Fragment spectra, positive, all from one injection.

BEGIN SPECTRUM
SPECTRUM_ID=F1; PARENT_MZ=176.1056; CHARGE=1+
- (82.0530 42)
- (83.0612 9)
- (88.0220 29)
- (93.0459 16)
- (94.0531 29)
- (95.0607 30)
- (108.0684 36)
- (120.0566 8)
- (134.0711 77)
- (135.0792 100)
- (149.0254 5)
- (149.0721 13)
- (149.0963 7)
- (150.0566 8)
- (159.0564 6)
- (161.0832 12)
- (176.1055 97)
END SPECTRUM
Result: Best ion formula, uncertain: C11H14NO+. A better scan would help confirm this. RT 5 s.

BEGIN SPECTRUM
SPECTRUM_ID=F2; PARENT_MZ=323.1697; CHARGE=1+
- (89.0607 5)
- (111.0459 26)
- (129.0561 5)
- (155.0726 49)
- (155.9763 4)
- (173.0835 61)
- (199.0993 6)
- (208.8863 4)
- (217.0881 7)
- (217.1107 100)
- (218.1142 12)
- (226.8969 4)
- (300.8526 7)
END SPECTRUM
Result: Composition C14H27O8+; not identified further. Some main peaks are unassigned, so the spectrum may be mixed. RT 10 s.

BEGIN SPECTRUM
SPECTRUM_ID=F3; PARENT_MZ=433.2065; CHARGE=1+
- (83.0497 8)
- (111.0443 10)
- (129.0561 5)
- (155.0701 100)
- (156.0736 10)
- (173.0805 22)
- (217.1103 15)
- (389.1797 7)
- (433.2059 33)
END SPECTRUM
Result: Tentatively 1,4,7,14,17,20-hexaoxacyclohexacosane-8,13,21,26-tetrone, O=C1CCCCC(=O)OCCOCCOC(=O)CCCCC(=O)OCCOCCO1 (C20H32O10, [M+H]+). RT 3 s.
Ranked candidates for C20H32O10 [M+H]+: 1,4,7,14,17,20-hexaoxacyclohexacosane-8,13,21,26-tetrone, O=C1CCCCC(=O)OCCOCCOC(=O)CCCCC(=O)OCCOCCO1 67%; none of these 33%
Fragment ions: 433.2059: C20H33O10+ (precursor); 389.1797: C18H29O9+; 173.0805: C8H13O4+; 155.0701: C8H11O3+; 129.0561: C6H9O3+; 111.0443: C6H7O2+; 83.0497: C5H7O+

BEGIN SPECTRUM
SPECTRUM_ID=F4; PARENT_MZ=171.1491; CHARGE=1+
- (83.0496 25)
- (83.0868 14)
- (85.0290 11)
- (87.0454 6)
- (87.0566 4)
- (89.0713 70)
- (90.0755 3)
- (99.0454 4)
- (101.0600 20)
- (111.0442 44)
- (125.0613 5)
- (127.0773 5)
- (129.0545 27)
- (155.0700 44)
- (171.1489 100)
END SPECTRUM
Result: Best ion formula, uncertain: C9H19N2O+. RT 6 s.

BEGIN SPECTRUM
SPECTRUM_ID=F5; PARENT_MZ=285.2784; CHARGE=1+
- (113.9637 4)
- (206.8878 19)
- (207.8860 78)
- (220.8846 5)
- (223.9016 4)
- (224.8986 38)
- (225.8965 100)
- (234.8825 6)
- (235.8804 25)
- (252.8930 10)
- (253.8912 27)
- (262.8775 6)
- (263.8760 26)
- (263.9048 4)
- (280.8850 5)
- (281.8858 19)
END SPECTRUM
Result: Reads as inorganic or metal-containing ion. RT 9 s.

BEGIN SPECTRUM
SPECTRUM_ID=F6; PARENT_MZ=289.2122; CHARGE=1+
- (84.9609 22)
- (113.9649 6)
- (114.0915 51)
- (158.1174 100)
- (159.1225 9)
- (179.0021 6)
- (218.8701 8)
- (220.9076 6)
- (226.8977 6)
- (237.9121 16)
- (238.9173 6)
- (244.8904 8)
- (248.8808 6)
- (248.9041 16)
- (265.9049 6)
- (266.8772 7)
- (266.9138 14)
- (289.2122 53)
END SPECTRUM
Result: Likely formula C14H28N2O4 ([M+H]+, ion C14H29N2O4+). A better scan would help confirm this. RT 10 s.
Fragment ions: 289.2122: C14H29N2O4+ (precursor); 158.1174: C8H16NO2+; 114.0915: C6H12NO+

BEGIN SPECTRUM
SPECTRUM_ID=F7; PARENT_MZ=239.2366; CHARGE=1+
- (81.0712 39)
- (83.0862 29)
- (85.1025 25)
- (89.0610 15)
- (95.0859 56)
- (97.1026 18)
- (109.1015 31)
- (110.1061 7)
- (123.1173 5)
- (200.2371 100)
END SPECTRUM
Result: Composition C16H31O+; not identified further. RT 5 s.
Fragment ions: 123.1173: C9H15+; 109.1015: C8H13+; 97.1026: C7H13+; 95.0859: C7H11+; 85.1025: C6H13+; 83.0862: C6H11+; 81.0712: C6H9+

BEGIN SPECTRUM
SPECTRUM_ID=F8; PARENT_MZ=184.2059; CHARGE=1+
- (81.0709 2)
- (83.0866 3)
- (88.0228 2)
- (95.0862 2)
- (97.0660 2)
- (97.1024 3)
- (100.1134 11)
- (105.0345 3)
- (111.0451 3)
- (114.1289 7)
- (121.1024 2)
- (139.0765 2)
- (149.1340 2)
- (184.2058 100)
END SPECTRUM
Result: Likely formula C12H25N ([M+H]+, ion C12H26N+). RT 4 s.
Fragment ions: 184.2058: C12H26N+ (precursor); 114.1289: C7H16N+; 100.1134: C6H14N+; 97.1024: C7H13+; 95.0862: C7H11+; 83.0866: C6H11+; 81.0709: C6H9+

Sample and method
Organism or sample type: Homo sapiens
Mass spectrometer: Q Exactive
Preparation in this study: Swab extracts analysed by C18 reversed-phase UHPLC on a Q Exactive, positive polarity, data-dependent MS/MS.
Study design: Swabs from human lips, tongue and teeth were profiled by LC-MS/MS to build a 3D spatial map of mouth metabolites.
Material: mouth swab
Method: C18 RP-UHPLC, Q Exactive, positive mode
Study: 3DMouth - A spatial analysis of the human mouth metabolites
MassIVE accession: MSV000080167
